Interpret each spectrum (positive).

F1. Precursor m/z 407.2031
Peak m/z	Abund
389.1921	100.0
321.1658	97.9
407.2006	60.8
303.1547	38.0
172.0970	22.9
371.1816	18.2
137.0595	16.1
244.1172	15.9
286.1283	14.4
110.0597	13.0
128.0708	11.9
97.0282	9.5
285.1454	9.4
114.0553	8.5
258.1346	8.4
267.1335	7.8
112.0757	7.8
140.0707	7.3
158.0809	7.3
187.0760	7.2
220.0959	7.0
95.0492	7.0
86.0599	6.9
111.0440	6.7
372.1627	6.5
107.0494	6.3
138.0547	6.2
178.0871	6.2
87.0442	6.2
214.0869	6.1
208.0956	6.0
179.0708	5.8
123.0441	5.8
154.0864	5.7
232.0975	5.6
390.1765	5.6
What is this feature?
Ion formula probably C17H31N2O9+. A better scan would help confirm this. Confidence 0.60. Retention time: 0.7 min.
Peak formulas, by exact mass: 86.0599 C4H8NO+; 87.0442 C4H7O2+; 95.0492 C6H7O+; 97.0282 C5H5O2+; 107.0494 C7H7O+; 110.0597 C6H8NO+; 111.0440 C6H7O2+; 112.0757 C6H10NO+; 114.0553 C5H8NO2+; 123.0441 C7H7O2+; 128.0708 C6H10NO2+; 137.0595 C8H9O2+; 138.0547 C7H8NO2+; 140.0707 C7H10NO2+; 154.0864 C8H12NO2+; 158.0809 C7H12NO3+; 172.0970 C8H14NO3+; 178.0871 C10H12NO2+; 179.0708 C10H11O3+; 187.0760 C12H11O2+; 214.0869 C13H12NO2+ loss of C4H19NO7; 244.1172 C11H18NO5+ loss of C6H13NO4; 258.1346 C12H20NO5+ loss of C5H11NO4; 285.1454 C13H21N2O5+ loss of C4H10O4; 286.1283 C13H20NO6+ loss of C4H11NO3; 303.1547 C13H23N2O6+ loss of C4H8O3; 321.1658 C13H25N2O7+ loss of C4H6O2; 371.1816 C17H27N2O7+ loss of 2 H2O; 389.1921 C17H29N2O8+ loss of H2O; 390.1765 C17H28NO9+ loss of NH3; 407.2006 precursor

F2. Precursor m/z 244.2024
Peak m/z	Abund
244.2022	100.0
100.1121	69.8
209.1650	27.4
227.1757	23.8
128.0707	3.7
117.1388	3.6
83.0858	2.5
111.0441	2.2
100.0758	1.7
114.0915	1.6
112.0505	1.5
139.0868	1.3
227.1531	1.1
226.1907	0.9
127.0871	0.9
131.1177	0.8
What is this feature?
Tentatively N'-(6-aminohexyl)hexanediamide, NCCCCCCNC(=O)CCCCC(N)=O (C12H25N3O2, [M+H]+). Confidence 0.52. Retention time: 0.7 min.
Peak formulas, by exact mass: 100.1121 C6H14N+ loss of C6H12N2O2; 117.1388 C6H17N2+ loss of C6H9NO2; 128.0707 C6H10NO2+ loss of C6H16N2; 209.1650 C12H21N2O+ loss of H2O + NH3; 227.1757 C12H23N2O2+ loss of NH3; 244.2022 precursor
Possible structures for C12H25N3O2 [M+H]+ (probability): 0.52 N'-(6-aminohexyl)hexanediamide, NCCCCCCNC(=O)CCCCC(N)=O; 0.48 other

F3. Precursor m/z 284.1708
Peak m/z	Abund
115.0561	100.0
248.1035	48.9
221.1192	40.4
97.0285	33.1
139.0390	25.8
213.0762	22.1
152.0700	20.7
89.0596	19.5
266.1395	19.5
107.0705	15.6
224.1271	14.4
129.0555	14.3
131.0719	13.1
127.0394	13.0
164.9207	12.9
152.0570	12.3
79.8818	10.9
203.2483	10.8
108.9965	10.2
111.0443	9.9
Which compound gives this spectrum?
Small ions: 107.0705 C4H11O3+, 89.0596 C4H9O2+. Often a marker: 89.0596 (polyethylene glycol unit); isomers are possible. Retention time: 0.7 min.

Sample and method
Source given for the study: environmental samples
Acquired on: Q Exactive
Study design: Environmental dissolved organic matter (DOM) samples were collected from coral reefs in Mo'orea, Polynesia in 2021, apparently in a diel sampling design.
Setting: coral reef
Material: reef water dissolved organic matter
Study: Moorea2021 Diel PearlJam Recharge
